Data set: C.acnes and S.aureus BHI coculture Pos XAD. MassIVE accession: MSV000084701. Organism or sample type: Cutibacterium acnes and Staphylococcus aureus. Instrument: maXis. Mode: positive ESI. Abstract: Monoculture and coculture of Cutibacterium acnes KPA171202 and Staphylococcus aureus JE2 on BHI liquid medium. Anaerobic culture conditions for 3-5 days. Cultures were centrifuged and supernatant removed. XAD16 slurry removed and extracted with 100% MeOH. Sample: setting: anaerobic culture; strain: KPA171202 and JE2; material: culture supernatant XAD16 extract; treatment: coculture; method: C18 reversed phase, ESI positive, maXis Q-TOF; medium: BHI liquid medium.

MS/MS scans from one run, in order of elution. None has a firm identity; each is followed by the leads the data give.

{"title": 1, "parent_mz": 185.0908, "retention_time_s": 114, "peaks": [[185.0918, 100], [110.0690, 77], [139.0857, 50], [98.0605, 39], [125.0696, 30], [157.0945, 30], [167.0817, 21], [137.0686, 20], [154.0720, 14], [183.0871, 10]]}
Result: The ion is C8H13N2O3+. This scan alone may not settle the call.

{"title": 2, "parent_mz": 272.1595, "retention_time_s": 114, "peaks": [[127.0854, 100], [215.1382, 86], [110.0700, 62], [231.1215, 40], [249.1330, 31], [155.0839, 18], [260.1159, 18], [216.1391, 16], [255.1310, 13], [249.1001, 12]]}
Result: Ion C12H22N3O4+, likely [M+H]+ of C12H21N3O4; structure open.
Assigned peaks: 110.0700 C5H8N3+; 127.0854 C6H11N2O+; 215.1382 C10H19N2O3+; 255.1310 C12H19N2O4+
Chance of each structure for C12H21N3O4 [M+H]+: Gly-Pro-Val, CC(C)C(NC(=O)C1CCCN1C(=O)CN)C(=O)O (0.29); not listed (0.71)

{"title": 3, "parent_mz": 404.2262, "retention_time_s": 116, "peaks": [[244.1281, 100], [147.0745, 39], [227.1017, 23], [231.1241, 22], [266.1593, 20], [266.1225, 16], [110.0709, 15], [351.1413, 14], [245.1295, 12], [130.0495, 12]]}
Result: Low-mass fragments fit 147.0745 C5H11N2O3+, 130.0495 C5H8NO3+. No confident formula. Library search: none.

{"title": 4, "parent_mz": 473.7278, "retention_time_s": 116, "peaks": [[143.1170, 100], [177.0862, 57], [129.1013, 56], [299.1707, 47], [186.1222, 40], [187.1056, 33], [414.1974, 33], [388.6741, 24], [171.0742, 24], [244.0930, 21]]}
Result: Low-mass fragments fit 143.1170 C7H15N2O+. No confident formula. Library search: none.

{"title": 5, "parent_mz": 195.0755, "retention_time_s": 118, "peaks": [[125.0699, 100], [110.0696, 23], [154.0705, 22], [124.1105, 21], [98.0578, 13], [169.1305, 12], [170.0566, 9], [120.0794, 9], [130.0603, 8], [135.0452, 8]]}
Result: Ion C9H11N2O3+, likely [M+H]+ of C9H10N2O3; structure open. This scan alone may not settle the call.
Assigned peaks: 120.0794 C8H10N+; 125.0699 C6H9N2O+

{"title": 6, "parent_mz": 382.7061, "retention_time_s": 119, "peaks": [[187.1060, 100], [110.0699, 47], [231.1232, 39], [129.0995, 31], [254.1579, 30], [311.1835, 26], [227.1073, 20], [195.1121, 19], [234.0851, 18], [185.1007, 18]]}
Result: Low-mass fragments fit 110.0699 C5H8N3+. Often a marker: 110.0699 (histidine immonium); isomers are possible. No confident formula. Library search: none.

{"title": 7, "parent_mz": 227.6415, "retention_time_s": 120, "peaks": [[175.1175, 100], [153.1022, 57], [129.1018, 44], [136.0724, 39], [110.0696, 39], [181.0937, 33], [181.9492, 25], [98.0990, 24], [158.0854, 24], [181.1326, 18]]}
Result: No confident formula. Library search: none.

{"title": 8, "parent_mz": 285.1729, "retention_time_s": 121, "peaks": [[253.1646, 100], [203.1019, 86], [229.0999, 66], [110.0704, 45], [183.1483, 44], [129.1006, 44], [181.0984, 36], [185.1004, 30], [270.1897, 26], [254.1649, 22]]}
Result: No confident formula. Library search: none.

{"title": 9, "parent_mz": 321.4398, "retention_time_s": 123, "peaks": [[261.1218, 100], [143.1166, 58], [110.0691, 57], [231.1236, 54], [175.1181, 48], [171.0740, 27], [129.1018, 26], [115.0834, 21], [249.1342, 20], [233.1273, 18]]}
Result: No confident formula. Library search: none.

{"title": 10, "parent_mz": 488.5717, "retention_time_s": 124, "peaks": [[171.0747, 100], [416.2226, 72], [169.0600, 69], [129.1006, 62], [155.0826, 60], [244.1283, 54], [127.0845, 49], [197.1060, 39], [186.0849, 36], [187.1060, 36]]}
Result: Low-mass fragments fit 171.0747 C7H11N2O3+. No confident formula. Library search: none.

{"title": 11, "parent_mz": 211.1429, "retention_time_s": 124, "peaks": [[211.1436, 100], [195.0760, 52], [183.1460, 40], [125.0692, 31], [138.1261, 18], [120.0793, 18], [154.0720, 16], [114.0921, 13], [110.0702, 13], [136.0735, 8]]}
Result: The ion is C11H19N2O2+.

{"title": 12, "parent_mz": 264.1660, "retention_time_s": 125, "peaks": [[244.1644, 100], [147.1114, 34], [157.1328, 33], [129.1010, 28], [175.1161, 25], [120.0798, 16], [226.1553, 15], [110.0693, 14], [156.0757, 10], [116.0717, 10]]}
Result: Low-mass fragments fit 157.1328 C8H17N2O+, 147.1114 C6H15N2O2+. No confident formula. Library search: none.

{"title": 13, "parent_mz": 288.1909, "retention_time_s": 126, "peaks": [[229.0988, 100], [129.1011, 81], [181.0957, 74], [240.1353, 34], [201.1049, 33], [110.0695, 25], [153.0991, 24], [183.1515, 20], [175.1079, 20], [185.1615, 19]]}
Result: Low-mass fragments fit 110.0695 C5H8N3+. Often a marker: 110.0695 (histidine immonium); isomers are possible. No confident formula. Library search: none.

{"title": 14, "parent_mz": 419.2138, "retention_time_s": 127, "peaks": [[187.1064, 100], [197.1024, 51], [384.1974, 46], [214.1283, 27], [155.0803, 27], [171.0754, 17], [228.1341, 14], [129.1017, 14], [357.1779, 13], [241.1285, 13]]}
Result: Low-mass fragments fit 129.1017 C6H13N2O+. No confident formula. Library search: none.

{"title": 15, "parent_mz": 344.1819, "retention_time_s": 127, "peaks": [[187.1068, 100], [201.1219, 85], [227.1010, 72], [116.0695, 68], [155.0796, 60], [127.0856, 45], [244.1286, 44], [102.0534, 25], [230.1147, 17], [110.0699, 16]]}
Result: Tentative composition C15H26N3O6+.
Assigned peaks: 102.0534 C4H8NO2+; 110.0699 C5H8N3+; 116.0695 C5H10NO2+; 127.0856 C6H11N2O+; 155.0796 C7H11N2O2+; 187.1068 C8H15N2O3+; 201.1219 C9H17N2O3+; 227.1010 C10H15N2O4+; 230.1147 C14H16NO2+

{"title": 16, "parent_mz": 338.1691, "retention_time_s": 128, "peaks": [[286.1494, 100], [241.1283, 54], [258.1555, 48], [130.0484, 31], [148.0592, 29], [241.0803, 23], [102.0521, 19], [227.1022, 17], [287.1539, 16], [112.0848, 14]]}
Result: Low-mass fragments fit 130.0484 C5H8NO3+. No confident formula. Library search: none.

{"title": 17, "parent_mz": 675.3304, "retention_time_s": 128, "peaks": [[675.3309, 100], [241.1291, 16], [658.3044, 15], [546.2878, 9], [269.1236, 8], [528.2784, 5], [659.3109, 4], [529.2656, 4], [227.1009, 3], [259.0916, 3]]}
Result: Mass differences fit C5H7NO3 to 546.2878. No confident formula. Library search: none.

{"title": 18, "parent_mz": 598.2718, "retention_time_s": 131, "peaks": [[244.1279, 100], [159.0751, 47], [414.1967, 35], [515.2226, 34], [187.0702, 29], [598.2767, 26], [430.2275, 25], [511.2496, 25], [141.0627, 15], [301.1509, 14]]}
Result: Low-mass fragments fit 159.0751 C6H11N2O3+. No confident formula. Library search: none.

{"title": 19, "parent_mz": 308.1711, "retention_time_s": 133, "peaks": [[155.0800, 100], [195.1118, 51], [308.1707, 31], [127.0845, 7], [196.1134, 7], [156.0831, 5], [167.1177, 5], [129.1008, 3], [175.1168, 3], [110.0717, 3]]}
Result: No confident formula. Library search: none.

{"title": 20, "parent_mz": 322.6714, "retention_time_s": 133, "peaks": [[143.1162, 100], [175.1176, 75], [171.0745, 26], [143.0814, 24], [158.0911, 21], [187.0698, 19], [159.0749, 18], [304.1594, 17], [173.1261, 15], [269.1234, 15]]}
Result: No confident formula. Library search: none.

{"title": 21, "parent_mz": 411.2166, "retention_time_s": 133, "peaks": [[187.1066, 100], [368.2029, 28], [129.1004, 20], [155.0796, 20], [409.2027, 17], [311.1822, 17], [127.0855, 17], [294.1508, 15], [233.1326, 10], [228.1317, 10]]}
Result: No confident formula. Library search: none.

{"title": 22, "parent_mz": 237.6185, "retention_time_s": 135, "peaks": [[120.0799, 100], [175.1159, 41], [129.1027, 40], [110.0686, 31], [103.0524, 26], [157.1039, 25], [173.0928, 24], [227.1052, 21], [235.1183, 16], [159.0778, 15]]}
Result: No confident formula. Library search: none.

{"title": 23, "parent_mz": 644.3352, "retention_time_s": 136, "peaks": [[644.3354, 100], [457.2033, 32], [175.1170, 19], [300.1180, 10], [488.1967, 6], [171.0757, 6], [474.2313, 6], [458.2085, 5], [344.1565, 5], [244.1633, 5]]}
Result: Ion C26H46N9O10+, likely [M+H]+ of C26H45N9O10; structure open.
Assigned peaks: 171.0757 C7H11N2O3+; 175.1170 C6H15N4O2+; 244.1633 C11H22N3O3+; 644.3354 C26H46N9O10+ (precursor)

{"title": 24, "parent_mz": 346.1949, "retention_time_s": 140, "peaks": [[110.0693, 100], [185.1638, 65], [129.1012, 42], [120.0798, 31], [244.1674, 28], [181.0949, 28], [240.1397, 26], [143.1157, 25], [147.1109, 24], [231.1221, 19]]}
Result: Mass differences fit C8H13NO5 to 143.1157. Low-mass fragments fit 147.1109 C6H15N2O2+, 120.0798 C8H10N+. Often a marker: 120.0798 (phenylalanine immonium); isomers are possible. No confident formula. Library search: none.

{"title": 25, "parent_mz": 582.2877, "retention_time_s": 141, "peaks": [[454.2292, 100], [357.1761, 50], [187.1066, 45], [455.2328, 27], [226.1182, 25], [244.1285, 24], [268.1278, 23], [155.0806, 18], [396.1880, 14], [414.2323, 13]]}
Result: Ion C25H40N7O9+, likely [M+H]+ of C25H39N7O9; structure open.
Assigned peaks: 155.0806 C7H11N2O2+; 187.1066 C8H15N2O3+; 396.1880 C22H26N3O4+; 414.2323 C18H32N5O6+
Chance of each structure for C25H39N7O9 [M+H]+: CC(N)C(=O)NCC(=O)N1CCCC1C(=O)N1CC(O)CC1C(=O)NCC(=O)N1CCCC1C(=O)NC(C)C(=O)O (in silico) (0.16); not listed (0.84)

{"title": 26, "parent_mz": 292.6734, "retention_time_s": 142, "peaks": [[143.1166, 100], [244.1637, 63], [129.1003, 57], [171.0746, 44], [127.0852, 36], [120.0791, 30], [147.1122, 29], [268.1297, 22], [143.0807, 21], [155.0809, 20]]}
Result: No confident formula. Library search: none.

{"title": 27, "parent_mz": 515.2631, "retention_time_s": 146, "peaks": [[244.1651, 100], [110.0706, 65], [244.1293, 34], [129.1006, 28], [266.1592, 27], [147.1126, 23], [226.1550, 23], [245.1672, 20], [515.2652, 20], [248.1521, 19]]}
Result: No confident formula. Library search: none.

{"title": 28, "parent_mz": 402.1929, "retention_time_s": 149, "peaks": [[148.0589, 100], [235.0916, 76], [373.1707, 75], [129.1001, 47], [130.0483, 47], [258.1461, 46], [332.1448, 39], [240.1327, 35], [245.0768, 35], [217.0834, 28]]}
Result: Low-mass fragments fit 130.0483 C5H8NO3+. No confident formula. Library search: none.

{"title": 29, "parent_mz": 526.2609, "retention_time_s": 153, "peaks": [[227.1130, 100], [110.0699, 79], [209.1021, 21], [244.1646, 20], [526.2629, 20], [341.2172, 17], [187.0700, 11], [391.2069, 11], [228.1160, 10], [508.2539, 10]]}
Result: [M+H]+ of C22H35N7O8; a weak lead is CC(C)CC(NC(=O)CNC(=O)C(N)CCC(=O)O)C(=O)NC(Cc1cnc[nH]1)C(=O)NC(C)C(=O)O or something close to it.
Assigned peaks: 110.0699 C5H8N3+; 209.1021 C9H13N4O2+; 227.1130 C9H15N4O3+; 526.2629 C22H36N7O8+ (precursor)
Chance of each structure for C22H35N7O8 [M+H]+: CC(C)CC(NC(=O)CNC(=O)C(N)CCC(=O)O)C(=O)NC(Cc1cnc[nH]1)C(=O)NC(C)C(=O)O (0.24); CCC(C)C(NC(=O)CNC(=O)C(N)CCC(=O)O)C(=O)NC(Cc1cnc[nH]1)C(=O)NC(C)C(=O)O (in silico) (0.03); not listed (0.73)

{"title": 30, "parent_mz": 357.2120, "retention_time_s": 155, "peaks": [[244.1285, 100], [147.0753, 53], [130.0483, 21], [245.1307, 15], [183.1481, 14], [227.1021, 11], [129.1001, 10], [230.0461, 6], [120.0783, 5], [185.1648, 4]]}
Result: [M+H]+ of C16H28N4O5; a weak lead is Ile-Pro-Gln, CCC(C)C(N)C(=O)N1CCCC1C(=O)NC(CCC(N)=O)C(=O)O or something close to it.
Assigned peaks: 129.1001 C6H13N2O+; 130.0483 C5H8NO3+; 147.0753 C5H11N2O3+; 183.1481 C10H19N2O+; 227.1021 C10H15N2O4+
Chance of each structure for C16H28N4O5 [M+H]+: Ile-Pro-Gln, CCC(C)C(N)C(=O)N1CCCC1C(=O)NC(CCC(N)=O)C(=O)O (0.38); Leu-Pro-Gln, CC(C)CC(N)C(=O)N1CCCC1C(=O)NC(CCC(N)=O)C(=O)O (0.20); not listed (0.42)
